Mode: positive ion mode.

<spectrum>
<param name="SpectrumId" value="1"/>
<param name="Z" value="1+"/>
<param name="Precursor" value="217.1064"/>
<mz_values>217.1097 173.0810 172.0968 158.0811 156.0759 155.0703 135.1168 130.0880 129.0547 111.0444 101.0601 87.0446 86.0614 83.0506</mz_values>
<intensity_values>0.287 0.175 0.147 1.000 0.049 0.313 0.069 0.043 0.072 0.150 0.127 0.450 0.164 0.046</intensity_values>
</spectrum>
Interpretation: Best ion formula, uncertain: C9H14N4NaO+. The call may need more than this one scan. tR 218 s.

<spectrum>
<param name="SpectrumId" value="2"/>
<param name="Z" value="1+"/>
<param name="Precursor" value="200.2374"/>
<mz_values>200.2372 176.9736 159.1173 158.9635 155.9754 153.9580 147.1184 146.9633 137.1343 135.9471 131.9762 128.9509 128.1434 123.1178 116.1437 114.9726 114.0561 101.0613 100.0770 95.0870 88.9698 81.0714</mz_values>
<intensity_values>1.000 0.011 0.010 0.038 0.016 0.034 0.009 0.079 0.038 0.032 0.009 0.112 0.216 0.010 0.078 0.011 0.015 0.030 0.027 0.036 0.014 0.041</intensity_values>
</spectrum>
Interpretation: Best ion formula, uncertain: C13H30N+. tR 232 s.

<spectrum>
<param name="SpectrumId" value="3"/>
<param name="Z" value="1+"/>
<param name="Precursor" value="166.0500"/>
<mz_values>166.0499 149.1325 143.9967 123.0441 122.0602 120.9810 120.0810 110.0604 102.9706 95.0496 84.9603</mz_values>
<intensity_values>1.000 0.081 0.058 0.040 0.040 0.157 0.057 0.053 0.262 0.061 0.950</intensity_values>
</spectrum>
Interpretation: Probably not a sample metabolite as such: calcium adduct ion, CaC2H12N3O3+. tR 228 s.

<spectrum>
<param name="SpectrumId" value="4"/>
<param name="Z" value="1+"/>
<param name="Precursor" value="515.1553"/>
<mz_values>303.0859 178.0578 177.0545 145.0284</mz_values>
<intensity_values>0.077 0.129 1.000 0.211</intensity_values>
<assignment>"C16H15O6+" "" "C10H9O3+" "C9H5O2+"</assignment>
</spectrum>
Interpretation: Ion C26H27O11+, likely [M+H]+ of C26H26O11; structure open. tR 226 s.
Candidates for C26H28O12 [M+H-H2O]+, with the chance of each: COc1cc(C=CC(=O)OC2C(O)C(O)C(O)C(OC(=O)C=Cc3ccc(O)c(OC)c3)C2O)ccc1O: 0.09; COc1cc(C=CC(=O)OC2C(O)C(O)C(OC(=O)C=Cc3ccc(O)c(OC)c3)C(O)C2O)ccc1O: 0.06; not listed: 0.85

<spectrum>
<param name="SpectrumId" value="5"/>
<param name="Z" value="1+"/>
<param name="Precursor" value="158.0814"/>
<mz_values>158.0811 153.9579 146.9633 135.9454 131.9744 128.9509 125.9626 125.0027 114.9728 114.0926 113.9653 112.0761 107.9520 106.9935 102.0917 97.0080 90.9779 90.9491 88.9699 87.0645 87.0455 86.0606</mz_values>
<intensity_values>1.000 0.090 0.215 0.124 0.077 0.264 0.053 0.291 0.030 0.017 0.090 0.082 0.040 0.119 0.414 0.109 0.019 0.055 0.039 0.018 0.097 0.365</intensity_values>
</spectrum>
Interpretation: Best ion formula, uncertain: C7H12NO3+. Another ion of the same compound would help confirm this. tR 239 s.

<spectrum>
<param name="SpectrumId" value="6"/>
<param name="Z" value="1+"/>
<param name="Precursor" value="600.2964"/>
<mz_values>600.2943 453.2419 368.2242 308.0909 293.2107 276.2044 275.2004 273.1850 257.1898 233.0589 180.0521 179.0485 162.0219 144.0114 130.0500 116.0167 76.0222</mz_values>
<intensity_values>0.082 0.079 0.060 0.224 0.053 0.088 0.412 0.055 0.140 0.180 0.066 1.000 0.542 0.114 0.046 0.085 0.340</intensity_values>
<assignment>"C28H46N3O9S+ precursor" "" "" "" "" "" "" "C18H25O2+" "" "" "" "" "" "C5H6NO2S+" "C5H8NO3+" "C4H6NOS+" "C2H6NS+"</assignment>
</spectrum>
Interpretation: Best ion formula, uncertain: C28H46N3O9S+. tR 219 s.

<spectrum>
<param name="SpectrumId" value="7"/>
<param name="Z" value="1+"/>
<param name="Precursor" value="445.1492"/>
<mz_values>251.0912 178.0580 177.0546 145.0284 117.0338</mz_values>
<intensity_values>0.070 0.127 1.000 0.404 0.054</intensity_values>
<assignment>"C13H15O5+" "" "C10H9O3+" "C9H5O2+" "C8H5O+"</assignment>
</spectrum>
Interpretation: Tentatively Diferuloyl glycerol, COc1cc(C=CC(=O)OCC(O)COC(=O)C=Cc2ccc(O)c(OC)c2)ccc1O (C23H24O9, [M+H]+). Class: Cinnamic acids and derivatives. tR 233 s.
Candidates for C23H24O9 [M+H]+, with the chance of each: Diferuloyl glycerol, COc1cc(C=CC(=O)OCC(O)COC(=O)C=Cc2ccc(O)c(OC)c2)ccc1O: 0.61; 1,2-diferuloyl-glycerol, COc1cc(C=CC(=O)OCC(CO)OC(=O)C=Cc2ccc(O)c(OC)c2)ccc1O: 0.26; not listed: 0.13

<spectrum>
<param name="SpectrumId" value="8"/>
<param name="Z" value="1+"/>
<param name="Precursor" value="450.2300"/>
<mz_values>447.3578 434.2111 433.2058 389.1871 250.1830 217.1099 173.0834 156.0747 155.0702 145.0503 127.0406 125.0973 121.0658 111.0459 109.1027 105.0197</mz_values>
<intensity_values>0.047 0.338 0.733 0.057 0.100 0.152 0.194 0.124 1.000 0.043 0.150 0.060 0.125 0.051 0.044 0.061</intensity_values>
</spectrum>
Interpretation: Mass differences fit NH3 to 433.2058. Fragments with one fitting formula: 125.0973 C8H13O+, 121.0658 C8H9O+. tR 241 s.

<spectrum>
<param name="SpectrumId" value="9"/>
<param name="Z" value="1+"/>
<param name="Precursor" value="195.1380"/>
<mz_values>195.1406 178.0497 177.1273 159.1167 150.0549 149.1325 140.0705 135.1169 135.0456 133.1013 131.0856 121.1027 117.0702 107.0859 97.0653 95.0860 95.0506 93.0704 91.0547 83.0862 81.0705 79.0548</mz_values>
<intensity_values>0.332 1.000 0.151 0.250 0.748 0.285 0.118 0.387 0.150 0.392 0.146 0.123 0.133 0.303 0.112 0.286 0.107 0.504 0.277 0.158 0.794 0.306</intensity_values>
<assignment>"C12H19O2+ precursor" "" "C12H17O+" "C12H15+" "" "C11H17+" "" "C10H15+" "" "C10H13+" "C10H11+" "" "C9H9+" "C8H11+" "C6H9O+" "C7H11+" "" "C7H9+" "C7H7+" "C6H11+" "C6H9+" "C6H7+"</assignment>
</spectrum>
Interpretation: Composition C12H19O2+; not identified further. tR 228 s.

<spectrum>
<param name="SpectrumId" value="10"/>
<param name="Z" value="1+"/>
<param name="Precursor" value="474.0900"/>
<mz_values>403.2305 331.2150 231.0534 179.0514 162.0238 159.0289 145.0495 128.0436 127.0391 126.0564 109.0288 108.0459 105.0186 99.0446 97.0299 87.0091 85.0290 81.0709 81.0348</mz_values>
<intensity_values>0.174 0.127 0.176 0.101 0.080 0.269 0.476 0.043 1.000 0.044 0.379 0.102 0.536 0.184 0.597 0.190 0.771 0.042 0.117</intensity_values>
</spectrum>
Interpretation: Fragments with one fitting formula: 105.0186 C3H5O4+, 99.0446 C5H7O2+, 85.0290 C4H5O2+. tR 225 s.

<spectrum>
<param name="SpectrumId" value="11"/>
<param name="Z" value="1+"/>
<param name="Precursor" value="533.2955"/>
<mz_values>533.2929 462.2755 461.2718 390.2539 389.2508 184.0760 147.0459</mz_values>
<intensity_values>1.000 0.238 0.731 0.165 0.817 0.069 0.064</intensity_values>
<assignment>"C24H46NaO11+ precursor" "" "C21H42NaO9+" "" "C18H38NaO7+" "" ""</assignment>
</spectrum>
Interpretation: Best ion formula, uncertain: C24H46NaO11+. This scan alone may not settle the call. tR 239 s.

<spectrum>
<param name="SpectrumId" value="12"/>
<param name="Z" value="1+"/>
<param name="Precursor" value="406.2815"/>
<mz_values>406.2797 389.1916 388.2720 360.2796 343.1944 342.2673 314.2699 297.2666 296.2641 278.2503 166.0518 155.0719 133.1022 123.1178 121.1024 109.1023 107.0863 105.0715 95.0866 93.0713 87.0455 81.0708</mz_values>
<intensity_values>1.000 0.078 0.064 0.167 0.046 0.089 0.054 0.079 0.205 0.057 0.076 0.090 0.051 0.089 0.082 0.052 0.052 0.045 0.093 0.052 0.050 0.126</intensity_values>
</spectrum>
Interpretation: Mass differences fit H2O to 388.2720, CH2O2 + H2O to 342.2673. Fragments with one fitting formula: 133.1022 C10H13+, 123.1178 C9H15+, 121.1024 C9H13+, 109.1023 C8H13+, 107.0863 C8H11+, 95.0866 C7H11+, 81.0708 C6H9+. tR 223 s.

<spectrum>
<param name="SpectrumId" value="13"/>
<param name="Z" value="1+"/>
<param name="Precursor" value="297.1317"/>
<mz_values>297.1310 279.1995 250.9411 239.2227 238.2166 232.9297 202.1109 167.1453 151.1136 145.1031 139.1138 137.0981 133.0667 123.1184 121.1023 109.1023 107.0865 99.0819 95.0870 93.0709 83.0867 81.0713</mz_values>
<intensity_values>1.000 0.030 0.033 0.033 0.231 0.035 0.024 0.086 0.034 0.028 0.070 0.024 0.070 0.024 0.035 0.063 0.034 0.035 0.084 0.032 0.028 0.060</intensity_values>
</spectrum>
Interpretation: Fragments with one fitting formula: 121.1023 C9H13+, 109.1023 C8H13+, 107.0865 C8H11+, 93.0709 C7H9+, 83.0867 C6H11+. tR 238 s.

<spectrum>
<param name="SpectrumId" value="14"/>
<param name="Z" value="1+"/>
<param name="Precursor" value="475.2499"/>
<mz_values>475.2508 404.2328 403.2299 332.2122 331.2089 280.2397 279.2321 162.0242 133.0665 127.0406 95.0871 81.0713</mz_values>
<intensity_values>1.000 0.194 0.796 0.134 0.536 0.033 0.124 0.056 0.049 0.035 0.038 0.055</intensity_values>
<assignment>"C21H40NaO10+ precursor" "" "C18H36NaO8+" "" "C15H32NaO6+" "" "" "" "" "" "" ""</assignment>
</spectrum>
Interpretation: Best ion formula, uncertain: C21H40NaO10+. tR 220 s.
Candidates for C21H40O10 [M+Na]+, with the chance of each: CCCCCC(=O)OCCOCCOCCOCCOCCOCCOCCC(=O)O: 0.10; C=CC(=O)OCCOCCOCCOCCOCCOCCOCCOCCOCC: 0.04; not listed: 0.86

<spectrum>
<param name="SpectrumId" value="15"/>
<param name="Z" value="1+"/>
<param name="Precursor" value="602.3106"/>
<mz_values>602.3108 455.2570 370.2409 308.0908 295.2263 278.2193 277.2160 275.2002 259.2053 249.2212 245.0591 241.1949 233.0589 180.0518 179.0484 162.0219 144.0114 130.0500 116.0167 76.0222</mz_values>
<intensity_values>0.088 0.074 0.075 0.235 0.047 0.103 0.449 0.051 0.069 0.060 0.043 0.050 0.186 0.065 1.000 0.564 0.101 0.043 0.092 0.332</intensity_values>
<assignment>"C28H48N3O9S+ precursor" "" "" "" "" "" "" "" "" "" "C9H13N2O4S+" "C18H25+" "" "" "" "" "C5H6NO2S+" "C5H8NO3+" "C4H6NOS+" "C2H6NS+"</assignment>
</spectrum>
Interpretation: Best ion formula, uncertain: C28H48N3O9S+. tR 230 s.

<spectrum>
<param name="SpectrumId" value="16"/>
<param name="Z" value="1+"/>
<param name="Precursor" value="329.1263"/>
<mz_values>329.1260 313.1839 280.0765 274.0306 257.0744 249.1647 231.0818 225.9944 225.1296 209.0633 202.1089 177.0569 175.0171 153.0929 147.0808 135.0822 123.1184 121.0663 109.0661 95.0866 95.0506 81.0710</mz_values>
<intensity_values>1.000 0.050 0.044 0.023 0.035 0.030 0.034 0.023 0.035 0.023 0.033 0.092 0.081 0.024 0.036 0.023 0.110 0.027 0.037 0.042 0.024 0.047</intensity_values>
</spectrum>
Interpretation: Composition C19H18N2NaO2+; not identified further. Another ion of the same compound would help confirm this. tR 233 s.

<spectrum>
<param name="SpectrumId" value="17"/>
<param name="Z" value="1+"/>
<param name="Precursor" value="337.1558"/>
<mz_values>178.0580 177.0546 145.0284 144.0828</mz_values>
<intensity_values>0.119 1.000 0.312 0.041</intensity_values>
<assignment>"" "C10H9O3+ feruloyl acylium" "C9H5O2+" ""</assignment>
</spectrum>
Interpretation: [M+H]+ of C20H20N2O3, probably COc1cc(C=CC(=O)NCCc2c[nH]c3ccccc23)ccc1O. tR 234 s.
Candidates for C20H20N2O3 [M+H]+, with the chance of each: COc1cc(C=CC(=O)NCCc2c[nH]c3ccccc23)ccc1O: 0.76; not listed: 0.24

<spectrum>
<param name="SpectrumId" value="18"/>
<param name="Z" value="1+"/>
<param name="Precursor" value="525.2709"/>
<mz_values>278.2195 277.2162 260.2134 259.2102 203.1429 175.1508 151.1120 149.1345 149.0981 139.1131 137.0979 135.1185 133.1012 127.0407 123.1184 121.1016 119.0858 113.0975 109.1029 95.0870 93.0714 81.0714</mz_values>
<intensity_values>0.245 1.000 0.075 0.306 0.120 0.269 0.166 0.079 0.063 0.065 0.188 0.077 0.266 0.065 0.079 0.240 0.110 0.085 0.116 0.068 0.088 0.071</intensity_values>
<assignment>"" "C18H29O2+" "" "" "C14H19O+" "" "C10H15O+" "" "" "C9H15O+" "" "" "C10H13+" "" "" "C9H13+" "C9H11+" "C7H13O+" "" "" "" ""</assignment>
</spectrum>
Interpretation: Best ion formula, uncertain: C27H41O10+. This scan alone may not settle the call. tR 238 s.

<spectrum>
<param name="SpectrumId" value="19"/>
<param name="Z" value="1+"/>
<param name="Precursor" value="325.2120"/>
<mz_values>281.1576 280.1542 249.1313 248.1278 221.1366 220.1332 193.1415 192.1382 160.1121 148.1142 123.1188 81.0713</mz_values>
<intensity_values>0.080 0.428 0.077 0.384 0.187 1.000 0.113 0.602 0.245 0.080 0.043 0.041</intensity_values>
<assignment>"" "C15H22NO4+" "" "C14H18NO3+" "" "C13H18NO2+" "" "C12H18NO+" "C11H14N+" "" "" ""</assignment>
</spectrum>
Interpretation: Ion C17H29N2O4+, likely [M+NH4]+ of C17H25NO4; structure open. tR 238 s.
Candidates for C17H25NO4 [M+NH4]+, with the chance of each: COCC(=O)N(c1c(C)cccc1C)C(C)C(=O)OC(C)C: 0.34; not listed: 0.66

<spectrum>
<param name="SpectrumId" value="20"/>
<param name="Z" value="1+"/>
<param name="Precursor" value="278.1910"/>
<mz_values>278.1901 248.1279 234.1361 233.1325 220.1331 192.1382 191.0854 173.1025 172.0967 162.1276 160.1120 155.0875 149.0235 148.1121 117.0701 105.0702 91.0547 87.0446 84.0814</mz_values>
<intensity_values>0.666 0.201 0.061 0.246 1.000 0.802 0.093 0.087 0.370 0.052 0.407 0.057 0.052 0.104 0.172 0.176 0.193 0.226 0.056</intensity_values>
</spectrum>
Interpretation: Composition C20H24N+; not identified further. This scan alone may not settle the call. Some main peaks are unassigned, so the spectrum may be mixed. tR 235 s.

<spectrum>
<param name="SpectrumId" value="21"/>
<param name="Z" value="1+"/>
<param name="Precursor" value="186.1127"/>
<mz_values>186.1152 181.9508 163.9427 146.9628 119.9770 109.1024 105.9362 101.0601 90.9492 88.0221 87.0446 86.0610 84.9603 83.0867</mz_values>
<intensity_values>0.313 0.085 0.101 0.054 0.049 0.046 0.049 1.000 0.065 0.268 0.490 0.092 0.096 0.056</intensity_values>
<assignment>"C9H16NO3+ precursor" "" "" "" "" "C8H13+" "" "C5H9O2+" "" "" "C4H7O2+" "C4H8NO+" "" "C6H11+"</assignment>
</spectrum>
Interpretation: Best ion formula, uncertain: C9H16NO3+. tR 240 s.

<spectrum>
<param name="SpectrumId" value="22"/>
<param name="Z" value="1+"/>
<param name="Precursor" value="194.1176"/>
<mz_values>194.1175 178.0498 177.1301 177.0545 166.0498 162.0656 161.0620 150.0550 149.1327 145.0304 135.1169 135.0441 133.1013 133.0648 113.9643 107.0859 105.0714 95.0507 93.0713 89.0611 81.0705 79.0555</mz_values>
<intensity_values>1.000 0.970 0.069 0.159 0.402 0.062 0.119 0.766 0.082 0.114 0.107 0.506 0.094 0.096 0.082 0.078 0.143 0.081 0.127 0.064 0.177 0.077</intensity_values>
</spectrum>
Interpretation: Best ion formula, uncertain: C11H16NO2+. tR 226 s.

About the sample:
Organism or sample type: Zea mays
MS platform: Q-Exactive
Study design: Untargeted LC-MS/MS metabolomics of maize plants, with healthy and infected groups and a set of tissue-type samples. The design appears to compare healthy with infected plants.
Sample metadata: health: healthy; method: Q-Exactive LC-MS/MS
Dataset: 3D-Maize I
Accession: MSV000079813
